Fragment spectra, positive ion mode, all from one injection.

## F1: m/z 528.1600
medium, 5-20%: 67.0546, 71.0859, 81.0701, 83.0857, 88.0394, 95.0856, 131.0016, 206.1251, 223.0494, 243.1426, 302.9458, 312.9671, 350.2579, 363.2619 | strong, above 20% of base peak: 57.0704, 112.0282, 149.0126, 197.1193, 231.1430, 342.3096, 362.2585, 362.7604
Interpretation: Small ions: 95.0856 C7H11+, 88.0394 C3H6NO2+, 83.0857 C6H11+, 81.0701 C6H9+, 71.0859 C5H11+, 67.0546 C5H7+, 57.0704 C4H9+. tR 456 s.

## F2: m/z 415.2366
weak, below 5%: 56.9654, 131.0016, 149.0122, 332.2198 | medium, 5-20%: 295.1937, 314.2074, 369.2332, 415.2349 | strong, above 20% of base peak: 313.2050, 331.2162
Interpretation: Formula candidates: C19H35N4O4S+, score 0.15. tR 456 s.

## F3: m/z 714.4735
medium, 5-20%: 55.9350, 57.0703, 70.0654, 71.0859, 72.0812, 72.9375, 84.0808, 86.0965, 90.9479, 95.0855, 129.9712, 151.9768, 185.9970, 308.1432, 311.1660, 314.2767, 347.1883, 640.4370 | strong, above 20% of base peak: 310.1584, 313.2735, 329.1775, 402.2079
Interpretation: Small ions: 95.0855 C7H11+, 86.0965 C5H12N+, 84.0808 C5H10N+, 72.0812 C4H10N+, 71.0859 C5H11+, 70.0654 C4H8N+, 57.0703 C4H9+. Formula candidates: C45H64NO6+, score 0.29. tR 457 s.

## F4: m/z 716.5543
weak, below 5%: 110.0720, 126.9729, 132.1355, 339.8231 | medium, 5-20%: 70.0655, 72.0812, 86.0966, 120.0807, 138.0549, 177.1119 [C8H17O4+], 380.3257, 398.9026 | strong, above 20% of base peak: 89.0598 [C4H9O2+], 133.0863 [C6H13O3+]
Interpretation: Likely formula C36H74O12 ([M+NH4]+, ion C36H78NO12+). Class: Organooxygen compounds. A better scan would help confirm this. tR 457 s.
Ranked candidates for C36H74O12 [M+NH4]+: 30% CCCCCCCCCCCCCCOCCOCCOCCOCCOCCOCCOCCOCCOCCOCCOCCO; 70% something else

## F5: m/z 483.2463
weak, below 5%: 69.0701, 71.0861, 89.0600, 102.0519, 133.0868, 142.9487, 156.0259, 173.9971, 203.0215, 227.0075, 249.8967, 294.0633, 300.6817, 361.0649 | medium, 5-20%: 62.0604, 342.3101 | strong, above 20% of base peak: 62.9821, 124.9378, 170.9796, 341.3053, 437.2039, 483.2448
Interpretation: Neutral losses: C2H6O to 437.2039. Small ions: 89.0600 C4H9O2+, 71.0861 C5H11+, 62.0604 C2H8NO+. tR 459 s.

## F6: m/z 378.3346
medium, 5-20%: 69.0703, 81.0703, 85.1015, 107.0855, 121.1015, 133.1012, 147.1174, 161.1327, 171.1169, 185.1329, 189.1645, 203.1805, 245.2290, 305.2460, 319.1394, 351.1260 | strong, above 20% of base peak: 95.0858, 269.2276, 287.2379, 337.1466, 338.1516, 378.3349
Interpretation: Small ions: 171.1169 C13H15+, 161.1327 C12H17+, 147.1174 C11H15+, 133.1012 C10H13+, 121.1015 C9H13+, 107.0855 C8H11+, 95.0858 C7H11+, 85.1015 C6H13+, 81.0703 C6H9+, 69.0703 C5H9+. tR 459 s.

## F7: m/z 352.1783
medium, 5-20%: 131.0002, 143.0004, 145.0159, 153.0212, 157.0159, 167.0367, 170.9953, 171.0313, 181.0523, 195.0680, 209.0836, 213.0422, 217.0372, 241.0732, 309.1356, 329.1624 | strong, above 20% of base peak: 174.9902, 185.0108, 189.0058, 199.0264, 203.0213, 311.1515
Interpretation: Likely metal adduct ion. tR 459 s.

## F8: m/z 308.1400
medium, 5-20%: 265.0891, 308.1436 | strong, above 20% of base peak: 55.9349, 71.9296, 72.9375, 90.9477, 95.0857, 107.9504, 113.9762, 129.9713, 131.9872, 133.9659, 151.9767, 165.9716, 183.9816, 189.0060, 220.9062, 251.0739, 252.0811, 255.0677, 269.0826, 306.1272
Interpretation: Likely iron adduct ion: FeC12H27N3ONa+. tR 459 s.

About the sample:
Sample origin: Mus musculus
Acquired on: Q Exactive
Method: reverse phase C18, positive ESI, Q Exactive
Extract: methanol-water (1:1)
Study: ABX 3D Mouse Plates 1-16
Keywords: 3DMouse
